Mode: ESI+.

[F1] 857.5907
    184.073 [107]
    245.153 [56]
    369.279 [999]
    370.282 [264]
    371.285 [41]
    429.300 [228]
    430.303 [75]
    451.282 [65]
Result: Best ion formula, uncertain: C54H81O8+. (p = 0.50). Retention time: 15.0 min.
Assigned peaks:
- 184.073: C9H12O4+•
- 245.153: C16H21O2+
- 369.279: C25H37O2+
- 429.300: C27H41O4+
- 451.282: C29H39O4+

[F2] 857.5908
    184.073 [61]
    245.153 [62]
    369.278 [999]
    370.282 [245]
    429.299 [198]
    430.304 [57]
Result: Best ion formula, uncertain: C54H81O8+. (p = 0.50). Retention time: 15.0 min.
Assigned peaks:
- 245.153: C16H21O2+
- 369.278: C25H37O2+
- 429.299: C27H41O4+

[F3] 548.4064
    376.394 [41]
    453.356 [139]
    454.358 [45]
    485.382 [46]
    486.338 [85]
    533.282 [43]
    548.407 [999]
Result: Best ion formula, uncertain: C29H59NO6P+. A better scan would help confirm this. Retention time: 15.2 min.

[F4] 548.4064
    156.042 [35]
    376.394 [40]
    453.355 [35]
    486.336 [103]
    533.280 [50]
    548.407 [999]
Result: Best ion formula, uncertain: C29H59NO6P+. A better scan would help confirm this. Retention time: 15.2 min.

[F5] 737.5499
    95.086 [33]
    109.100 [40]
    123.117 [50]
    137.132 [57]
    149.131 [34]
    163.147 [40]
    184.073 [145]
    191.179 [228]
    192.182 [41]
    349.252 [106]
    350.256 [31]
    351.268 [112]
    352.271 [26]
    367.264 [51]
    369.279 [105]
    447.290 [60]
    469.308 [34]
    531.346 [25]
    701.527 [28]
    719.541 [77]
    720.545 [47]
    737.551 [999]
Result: Neutral losses: H2O to 719.541, 2 H2O to 701.527. Small ions: 163.147 C12H19+, 137.132 C10H17+, 123.117 C9H15+, 109.100 C8H13+, 95.086 C7H11+. No confident formula. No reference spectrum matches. Retention time: 14.9 min.

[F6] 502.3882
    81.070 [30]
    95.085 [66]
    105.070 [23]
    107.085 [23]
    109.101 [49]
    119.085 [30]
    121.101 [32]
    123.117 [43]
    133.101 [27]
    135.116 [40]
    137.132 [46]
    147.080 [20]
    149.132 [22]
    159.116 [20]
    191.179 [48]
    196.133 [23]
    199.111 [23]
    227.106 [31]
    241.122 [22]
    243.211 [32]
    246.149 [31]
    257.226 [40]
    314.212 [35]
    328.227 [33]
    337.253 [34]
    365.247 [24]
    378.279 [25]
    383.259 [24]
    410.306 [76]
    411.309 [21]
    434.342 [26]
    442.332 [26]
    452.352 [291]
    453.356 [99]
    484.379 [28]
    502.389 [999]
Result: Best ion formula, uncertain: C31H52NO4+. (p = 0.78). Retention time: 14.9 min.
Assigned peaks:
- 81.070: C6H9+
- 95.085: C7H11+
- 105.070: C8H9+
- 107.085: C8H11+
- 109.101: C8H13+
- 119.085: C9H11+
- 121.101: C9H13+
- 123.117: C9H15+
- 133.101: C10H13+
- 135.116: C10H15+
- 137.132: C10H17+
- 147.080: C10H11O+
- 149.132: C11H17+
- 159.116: C12H15+
- 196.133: C11H18NO2+
- 199.111: C14H15O+
- 227.106: C15H15O2+
- 241.122: C16H17O2+
- 243.211: C18H27+
- 246.149: C15H20NO2+
- 257.226: C19H29+
- 314.212: C20H28NO2+
- 328.227: C21H30NO2+
- 434.342: C30H44NO+
- 442.332: C28H44NO3+
- 452.352: C30H46NO2+
- 484.379: C31H50NO3+
- 502.389: C31H52NO4+ (precursor)

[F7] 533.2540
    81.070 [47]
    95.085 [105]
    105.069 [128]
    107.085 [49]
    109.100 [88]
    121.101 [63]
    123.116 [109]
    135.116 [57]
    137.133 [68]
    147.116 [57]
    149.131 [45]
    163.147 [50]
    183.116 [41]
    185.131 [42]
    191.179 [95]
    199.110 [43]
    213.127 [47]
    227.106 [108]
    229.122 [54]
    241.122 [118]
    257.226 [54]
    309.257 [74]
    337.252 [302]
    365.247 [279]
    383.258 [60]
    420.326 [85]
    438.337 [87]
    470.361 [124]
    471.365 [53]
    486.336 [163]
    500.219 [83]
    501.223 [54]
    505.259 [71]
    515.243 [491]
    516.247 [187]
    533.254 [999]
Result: C33H33N4O3+; most likely C33H32N4O3 as [M+H]+. No structure assigned. Likely class: Tetrapyrroles and derivatives. A better scan would help confirm this. (p = 0.74). Retention time: 15.2 min.
Assigned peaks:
- 81.070: C6H9+
- 95.085: C7H11+
- 105.069: C8H9+
- 107.085: C8H11+
- 109.100: C8H13+
- 121.101: C9H13+
- 123.116: C9H15+
- 135.116: C10H15+
- 137.133: C10H17+
- 147.116: C11H15+
- 163.147: C12H19+
- 183.116: C14H15+
- 185.131: C14H17+
- 213.127: C15H17O+
- 227.106: C15H15O2+
- 229.122: C15H17O2+
- 241.122: C16H17O2+
- 500.219: C32H28N4O2+•
- 505.259: C32H33N4O2+
- 515.243: C33H31N4O2+
- 533.254: C33H33N4O3+ (precursor)

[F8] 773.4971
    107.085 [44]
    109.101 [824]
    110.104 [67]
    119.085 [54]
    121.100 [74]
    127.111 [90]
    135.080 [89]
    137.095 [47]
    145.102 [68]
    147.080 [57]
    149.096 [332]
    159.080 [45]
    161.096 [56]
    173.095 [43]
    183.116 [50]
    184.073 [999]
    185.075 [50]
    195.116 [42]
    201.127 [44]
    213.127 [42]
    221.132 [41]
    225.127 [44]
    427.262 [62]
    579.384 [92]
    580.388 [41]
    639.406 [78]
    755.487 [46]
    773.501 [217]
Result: Small ions: 149.096 C10H13O+, 145.102 C11H13+, 135.080 C9H11O+, 121.100 C9H13+, 119.085 C9H11+, 109.101 C8H13+. No confident formula. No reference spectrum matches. Retention time: 15.3 min.

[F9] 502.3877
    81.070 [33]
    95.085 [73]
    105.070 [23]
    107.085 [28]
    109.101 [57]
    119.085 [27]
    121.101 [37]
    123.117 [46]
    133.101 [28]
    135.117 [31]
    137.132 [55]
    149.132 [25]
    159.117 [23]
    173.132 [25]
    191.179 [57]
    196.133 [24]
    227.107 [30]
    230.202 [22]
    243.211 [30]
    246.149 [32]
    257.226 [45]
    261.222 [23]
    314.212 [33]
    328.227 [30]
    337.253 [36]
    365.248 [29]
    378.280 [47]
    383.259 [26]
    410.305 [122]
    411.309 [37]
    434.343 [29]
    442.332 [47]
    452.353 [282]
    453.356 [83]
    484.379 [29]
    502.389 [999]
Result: Best ion formula, uncertain: C31H52NO4+. (p = 0.78). Retention time: 14.9 min.
Assigned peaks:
- 81.070: C6H9+
- 95.085: C7H11+
- 105.070: C8H9+
- 107.085: C8H11+
- 109.101: C8H13+
- 119.085: C9H11+
- 121.101: C9H13+
- 123.117: C9H15+
- 133.101: C10H13+
- 135.117: C10H15+
- 137.132: C10H17+
- 149.132: C11H17+
- 159.117: C12H15+
- 173.132: C13H17+
- 196.133: C11H18NO2+
- 227.107: C15H15O2+
- 243.211: C18H27+
- 246.149: C15H20NO2+
- 257.226: C19H29+
- 261.222: C18H29O+
- 314.212: C20H28NO2+
- 328.227: C21H30NO2+
- 442.332: C28H44NO3+
- 452.353: C30H46NO2+
- 484.379: C31H50NO3+
- 502.389: C31H52NO4+ (precursor)

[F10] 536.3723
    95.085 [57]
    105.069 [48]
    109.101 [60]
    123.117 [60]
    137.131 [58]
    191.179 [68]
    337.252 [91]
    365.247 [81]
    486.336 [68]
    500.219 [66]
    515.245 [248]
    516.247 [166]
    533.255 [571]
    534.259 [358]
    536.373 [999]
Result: Small ions: 123.117 C9H15+, 109.101 C8H13+, 105.069 C8H9+, 95.085 C7H11+. No confident formula. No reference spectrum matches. Retention time: 15.1 min.

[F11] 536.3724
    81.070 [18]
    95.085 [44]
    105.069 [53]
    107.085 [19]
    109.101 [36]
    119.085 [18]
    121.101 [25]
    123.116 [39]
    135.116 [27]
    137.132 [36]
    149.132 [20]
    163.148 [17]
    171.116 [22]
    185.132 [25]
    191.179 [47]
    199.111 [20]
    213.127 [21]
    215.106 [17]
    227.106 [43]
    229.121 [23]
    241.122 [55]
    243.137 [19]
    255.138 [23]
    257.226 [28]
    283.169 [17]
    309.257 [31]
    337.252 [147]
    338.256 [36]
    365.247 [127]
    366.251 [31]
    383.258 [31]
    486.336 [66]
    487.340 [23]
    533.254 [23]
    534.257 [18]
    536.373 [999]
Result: Formula candidates: C34H50NO4+, score 0.58. Assuming C34H50NO4+: fragments: 486.336 C33H44NO2+, 383.258 C25H35O3+, 365.247 C25H33O2+, 337.252 C24H33O+, 309.257 C23H33+, 283.169 C19H23O2+, 257.226 C19H29+, 255.138 C17H19O2+, 243.137 C16H19O2+, 241.122 C16H17O2+, 229.121 C15H17O2+, 227.106 C15H15O2+, 215.106 C14H15O2+, 213.127 C15H17O+, 199.111 C14H15O+, 185.132 C14H17+, 171.116 C13H15+, 163.148 C12H19+, 149.132 C11H17+, 137.132 C10H17+, 135.116 C10H15+, 123.116 C9H15+, 121.101 C9H13+, 119.085 C9H11+, 109.101 C8H13+, 107.085 C8H11+, 105.069 C8H9+, 95.085 C7H11+, 81.070 C6H9+. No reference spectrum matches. Retention time: 15.2 min.

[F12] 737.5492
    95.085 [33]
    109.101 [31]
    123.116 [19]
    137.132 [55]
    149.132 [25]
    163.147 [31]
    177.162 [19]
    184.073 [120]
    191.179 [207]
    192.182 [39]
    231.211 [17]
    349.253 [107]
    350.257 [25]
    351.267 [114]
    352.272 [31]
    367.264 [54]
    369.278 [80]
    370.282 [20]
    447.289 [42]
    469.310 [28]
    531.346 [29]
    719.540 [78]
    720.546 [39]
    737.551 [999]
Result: Neutral losses: H2O to 719.540. Small ions: 163.147 C12H19+, 149.132 C11H17+, 137.132 C10H17+, 123.116 C9H15+, 109.101 C8H13+, 95.085 C7H11+. No confident formula. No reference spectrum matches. Retention time: 14.9 min.

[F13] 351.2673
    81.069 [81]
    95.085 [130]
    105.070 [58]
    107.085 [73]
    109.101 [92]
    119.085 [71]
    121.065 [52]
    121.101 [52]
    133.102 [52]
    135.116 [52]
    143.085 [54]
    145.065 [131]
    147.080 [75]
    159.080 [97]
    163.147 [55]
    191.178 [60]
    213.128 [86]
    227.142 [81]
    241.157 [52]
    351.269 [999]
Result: Best ion formula, uncertain: C25H35O+. A better scan would help confirm this. (p = 0.79). Retention time: 14.9 min.
Assigned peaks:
- 81.069: C6H9+
- 95.085: C7H11+
- 105.070: C8H9+
- 107.085: C8H11+
- 109.101: C8H13+
- 119.085: C9H11+
- 121.065: C8H9O+
- 121.101: C9H13+
- 133.102: C10H13+
- 135.116: C10H15+
- 143.085: C11H11+
- 145.065: C10H9O+
- 147.080: C10H11O+
- 159.080: C11H11O+
- 163.147: C12H19+
- 227.142: C16H19O+
- 241.157: C17H21O+
- 351.269: C25H35O+ (precursor)

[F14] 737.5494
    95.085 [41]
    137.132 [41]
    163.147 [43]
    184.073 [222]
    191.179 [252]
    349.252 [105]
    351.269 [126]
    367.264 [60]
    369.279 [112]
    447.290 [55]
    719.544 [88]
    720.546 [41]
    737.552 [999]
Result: Small ions: 163.147 C12H19+, 137.132 C10H17+, 95.085 C7H11+. Formula candidates: C50H73O4+, score 0.38. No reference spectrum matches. Retention time: 14.8 min.

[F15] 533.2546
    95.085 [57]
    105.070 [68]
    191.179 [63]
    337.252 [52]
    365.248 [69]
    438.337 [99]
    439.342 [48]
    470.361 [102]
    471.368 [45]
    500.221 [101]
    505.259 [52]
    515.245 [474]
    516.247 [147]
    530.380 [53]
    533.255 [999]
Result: C33H33N4O3+; most likely C33H32N4O3 as [M+H]+. No structure assigned. Likely class: Tetrapyrroles and derivatives. A better scan would help confirm this. (p = 0.74). Retention time: 15.1 min.
Assigned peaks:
- 95.085: C7H11+
- 105.070: C8H9+
- 500.221: C32H28N4O2+•
- 505.259: C32H33N4O2+
- 515.245: C33H31N4O2+
- 533.255: C33H33N4O3+ (precursor)

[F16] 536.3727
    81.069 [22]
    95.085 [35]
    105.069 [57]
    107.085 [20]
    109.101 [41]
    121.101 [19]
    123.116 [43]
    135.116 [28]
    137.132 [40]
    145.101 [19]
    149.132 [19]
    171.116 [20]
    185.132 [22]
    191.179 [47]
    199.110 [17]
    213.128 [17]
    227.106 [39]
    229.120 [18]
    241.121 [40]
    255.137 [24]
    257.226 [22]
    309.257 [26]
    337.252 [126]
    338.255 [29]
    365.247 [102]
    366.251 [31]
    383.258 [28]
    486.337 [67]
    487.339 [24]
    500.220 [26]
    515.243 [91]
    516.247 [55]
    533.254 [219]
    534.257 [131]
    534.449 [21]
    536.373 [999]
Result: Small ions: 171.116 C13H15+, 149.132 C11H17+, 145.101 C11H13+, 137.132 C10H17+, 135.116 C10H15+, 123.116 C9H15+, 121.101 C9H13+, 109.101 C8H13+, 107.085 C8H11+, 105.069 C8H9+, 95.085 C7H11+, 81.069 C6H9+. No confident formula. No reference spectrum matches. Retention time: 15.2 min.

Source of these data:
Sample origin: Hyrtios (sponge)
Study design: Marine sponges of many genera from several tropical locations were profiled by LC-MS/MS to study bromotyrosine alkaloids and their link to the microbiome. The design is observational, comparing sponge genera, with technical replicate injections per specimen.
Sample metadata: material: frozen sponge tissue; method: C18 reversed phase, positive ESI, Bruker ImpactII Qq-TOF; setting: Solomon Islands; extract: dichloromethane-methanol (1:1)
Data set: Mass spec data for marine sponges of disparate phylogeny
Keywords: Marine sponge, Natural products
MassIVE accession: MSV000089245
